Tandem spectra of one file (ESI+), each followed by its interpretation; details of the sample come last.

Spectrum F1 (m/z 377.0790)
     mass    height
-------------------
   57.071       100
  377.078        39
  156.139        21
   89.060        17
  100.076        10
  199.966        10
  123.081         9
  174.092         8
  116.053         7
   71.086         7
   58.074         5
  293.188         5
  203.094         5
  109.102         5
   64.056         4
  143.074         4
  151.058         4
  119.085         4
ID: Fragments with one fitting formula: 123.081 C8H11O+, 100.076 C5H10NO+, 89.060 C4H9O2+, 71.086 C5H11+, 57.071 C4H9+. Formula: undetermined. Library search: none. Observed at 38.1 min.

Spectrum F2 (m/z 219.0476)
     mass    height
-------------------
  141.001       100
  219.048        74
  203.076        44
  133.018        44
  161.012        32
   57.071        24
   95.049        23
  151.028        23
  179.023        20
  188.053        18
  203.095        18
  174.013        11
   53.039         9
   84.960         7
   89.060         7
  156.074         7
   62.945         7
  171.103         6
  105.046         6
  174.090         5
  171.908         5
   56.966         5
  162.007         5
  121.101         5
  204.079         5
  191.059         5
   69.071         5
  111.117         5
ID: Tentatively Diphenylsulfone, O=S(=O)(c1ccccc1)c1ccccc1 or a related isomer (C12H10O2S, [M+H]+). Observed at 38.2 min.

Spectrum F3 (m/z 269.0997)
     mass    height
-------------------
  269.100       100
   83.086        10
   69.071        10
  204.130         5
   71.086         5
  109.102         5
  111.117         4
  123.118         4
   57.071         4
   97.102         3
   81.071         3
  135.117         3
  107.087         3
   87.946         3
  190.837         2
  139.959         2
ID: Ion formula probably C11H18NaO6+. This spectrum alone may not be enough to confirm it. Observed at 38.2 min.
Peak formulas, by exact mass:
- 269.100: C11H18NaO6+ precursor
- 123.118: C9H15+ loss of C2H3NaO6
- 111.117: C8H15+ loss of C3H3NaO6
- 109.102: C8H13+ loss of C3H5NaO6
- 107.087: C8H11+ loss of C3H7NaO6
- 97.102: C7H13+ loss of C4H5NaO6
- 83.086: C6H11+ loss of C5H7NaO6
- 81.071: C6H9+ loss of C5H9NaO6
- 71.086: C5H11+ loss of C6H7NaO6
- 69.071: C5H9+
- 57.071: C4H9+

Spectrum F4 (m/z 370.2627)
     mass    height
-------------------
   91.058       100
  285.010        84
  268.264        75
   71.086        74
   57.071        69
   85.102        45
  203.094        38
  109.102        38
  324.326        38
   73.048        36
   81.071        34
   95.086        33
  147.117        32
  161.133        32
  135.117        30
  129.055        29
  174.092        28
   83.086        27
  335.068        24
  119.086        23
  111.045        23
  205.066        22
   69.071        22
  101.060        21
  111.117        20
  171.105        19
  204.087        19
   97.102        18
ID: Fragments with one fitting formula: 161.133 C12H17+, 147.117 C11H15+, 135.117 C10H15+, 119.086 C9H11+, 111.117 C8H15+, 111.045 C6H7O2+, 109.102 C8H13+, 101.060 C5H9O2+, 97.102 C7H13+, 95.086 C7H11+, 85.102 C6H13+, 83.086 C6H11+, 81.071 C6H9+, 71.086 C5H11+, 69.071 C5H9+, 57.071 C4H9+. Formula: undetermined. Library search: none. Observed at 38.1 min.

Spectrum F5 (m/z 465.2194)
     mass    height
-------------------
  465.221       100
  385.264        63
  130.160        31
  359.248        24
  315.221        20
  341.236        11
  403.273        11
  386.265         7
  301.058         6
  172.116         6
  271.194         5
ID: Losses from the precursor: SO3 to 385.264. Fragments with one fitting formula: 130.160 C8H20N+. Formula: undetermined. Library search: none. Observed at 38.1 min.

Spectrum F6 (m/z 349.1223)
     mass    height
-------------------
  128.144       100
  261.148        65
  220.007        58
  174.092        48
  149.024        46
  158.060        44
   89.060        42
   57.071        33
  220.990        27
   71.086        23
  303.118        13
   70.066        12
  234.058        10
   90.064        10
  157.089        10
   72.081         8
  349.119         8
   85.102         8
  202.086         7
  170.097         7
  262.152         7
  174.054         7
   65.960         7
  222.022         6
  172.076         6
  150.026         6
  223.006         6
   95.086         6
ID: Ion formula probably C17H21N2O4S+. Observed at 38.2 min.
Peak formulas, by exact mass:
- 349.119: C17H21N2O4S+ precursor
- 303.118: C16H19N2O2S+ loss of CH2O2
- 220.007: C10H6NO3S+ loss of C7H15NO
- 172.076: C11H10NO+ loss of C6H11NO3S
- 158.060: C10H8NO+ loss of C7H13NO3S
- 149.024: C8H5O3+
- 95.086: C7H11+
- 85.102: C6H13+
- 72.081: C4H10N+
- 71.086: C5H11+
- 70.066: C4H8N+
- 57.071: C4H9+
Possible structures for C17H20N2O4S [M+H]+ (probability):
- CN(C)c1cccc2c(S(=O)(=O)N3CCCC3C(=O)O)cccc12, p=0.29
- something else, p=0.71

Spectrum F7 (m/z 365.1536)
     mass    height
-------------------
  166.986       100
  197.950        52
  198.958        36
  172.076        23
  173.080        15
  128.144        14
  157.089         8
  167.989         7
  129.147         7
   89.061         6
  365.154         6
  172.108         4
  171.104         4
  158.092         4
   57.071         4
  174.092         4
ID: C18H25N2O4S+; most likely C18H24N2O4S as [M+H]+. No structure assigned. Some main peaks are unassigned, so the spectrum may be mixed. Observed at 38.2 min.

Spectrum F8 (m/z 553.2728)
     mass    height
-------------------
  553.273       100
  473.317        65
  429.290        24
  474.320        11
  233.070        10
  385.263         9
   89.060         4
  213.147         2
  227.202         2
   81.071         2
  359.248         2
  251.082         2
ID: Losses from the precursor: SO3 to 473.317. Fragments with one fitting formula: 89.060 C4H9O2+. Formula: undetermined. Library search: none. Observed at 38.1 min.

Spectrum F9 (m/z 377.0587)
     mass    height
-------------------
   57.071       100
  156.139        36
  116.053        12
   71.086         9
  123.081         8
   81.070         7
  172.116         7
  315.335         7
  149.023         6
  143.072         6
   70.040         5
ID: Fragments with one fitting formula: 123.081 C8H11O+, 81.070 C6H9+, 71.086 C5H11+, 70.040 C2H4N3+, 57.071 C4H9+. Formula: undetermined. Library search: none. Observed at 38.1 min.

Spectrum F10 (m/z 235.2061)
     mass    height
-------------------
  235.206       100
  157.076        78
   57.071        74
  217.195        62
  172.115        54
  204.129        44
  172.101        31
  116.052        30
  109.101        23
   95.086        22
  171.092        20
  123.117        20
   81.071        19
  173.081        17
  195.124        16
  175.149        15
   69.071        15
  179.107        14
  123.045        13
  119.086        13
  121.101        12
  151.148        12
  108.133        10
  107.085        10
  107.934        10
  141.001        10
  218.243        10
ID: Ion formula probably C16H27O+. Observed at 38.1 min.

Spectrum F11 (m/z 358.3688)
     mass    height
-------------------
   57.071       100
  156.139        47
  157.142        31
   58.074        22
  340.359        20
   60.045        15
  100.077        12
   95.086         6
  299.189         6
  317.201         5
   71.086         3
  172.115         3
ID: C22H48NO2+; most likely C22H47NO2 as [M+H]+. No structure assigned. Observed at 38.1 min.
Peak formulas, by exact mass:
- 340.359: C22H46NO+ loss of H2O
- 156.139: C9H18NO+
- 100.077: C5H10NO+
- 95.086: C7H11+
- 60.045: C2H6NO+
- 57.071: C4H9+

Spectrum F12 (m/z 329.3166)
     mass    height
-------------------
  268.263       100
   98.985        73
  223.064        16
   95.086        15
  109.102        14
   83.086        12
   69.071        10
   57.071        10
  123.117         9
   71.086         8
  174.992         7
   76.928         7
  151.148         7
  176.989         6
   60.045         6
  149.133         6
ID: Fragments with one fitting formula: 123.117 C9H15+, 109.102 C8H13+, 95.086 C7H11+, 83.086 C6H11+, 71.086 C5H11+, 69.071 C5H9+, 60.045 C2H6NO+, 57.071 C4H9+. Formula: undetermined. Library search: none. Observed at 38.1 min.

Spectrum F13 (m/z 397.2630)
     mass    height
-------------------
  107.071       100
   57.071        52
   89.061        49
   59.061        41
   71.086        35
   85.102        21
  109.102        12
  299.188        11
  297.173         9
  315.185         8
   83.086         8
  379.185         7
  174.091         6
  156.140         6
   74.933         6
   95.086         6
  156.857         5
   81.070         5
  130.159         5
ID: Tentatively 2-(2-pentadecoxyethoxy)ethyl hydrogen sulfate, CCCCCCCCCCCCCCCOCCOCCOS(=O)(=O)O or a related isomer (C19H40O6S, [M+H]+). Likely class: Organic sulfuric acids and derivatives. Observed at 38.1 min.
Peak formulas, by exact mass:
- 297.173: C13H29O5S+ loss of C6H12O
- 109.102: C8H13+
- 107.071: C4H11O3+
- 95.086: C7H11+
- 89.061: C4H9O2+
- 85.102: C6H13+
- 83.086: C6H11+
- 81.070: C6H9+
- 71.086: C5H11+
- 57.071: C4H9+
Possible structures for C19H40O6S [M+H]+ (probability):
- 2-(2-pentadecoxyethoxy)ethyl hydrogen sulfate, CCCCCCCCCCCCCCCOCCOCCOS(=O)(=O)O, p=0.38
- something else, p=0.62

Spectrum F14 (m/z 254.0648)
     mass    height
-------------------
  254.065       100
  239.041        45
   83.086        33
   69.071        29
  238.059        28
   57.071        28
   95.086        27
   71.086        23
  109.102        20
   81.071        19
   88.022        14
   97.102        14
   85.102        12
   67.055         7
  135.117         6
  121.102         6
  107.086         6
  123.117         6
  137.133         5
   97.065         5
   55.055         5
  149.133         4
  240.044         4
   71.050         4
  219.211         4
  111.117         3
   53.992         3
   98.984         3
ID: Fragments with one fitting formula: 97.065 C6H9O+, 95.086 C7H11+, 81.071 C6H9+, 71.086 C5H11+, 71.050 C4H7O+, 69.071 C5H9+, 67.055 C5H7+, 57.071 C4H9+, 55.055 C4H7+. Ranked ion formulas (unconfirmed): C15H12NOS+ (65% of fragment height). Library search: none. Observed at 38.2 min.

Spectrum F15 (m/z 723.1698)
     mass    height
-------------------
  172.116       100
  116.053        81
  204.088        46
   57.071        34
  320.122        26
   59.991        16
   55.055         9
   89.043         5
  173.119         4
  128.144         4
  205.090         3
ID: Fragments with one fitting formula: 57.071 C4H9+, 55.055 C4H7+. Ranked ion formulas (unconfirmed): C29H36N2NaO16S+ (85% of fragment height). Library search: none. Observed at 38.1 min.

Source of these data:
Source given for the study: environmental samples
Method: amino acid targeted analysis
Material: fracking fluid
Data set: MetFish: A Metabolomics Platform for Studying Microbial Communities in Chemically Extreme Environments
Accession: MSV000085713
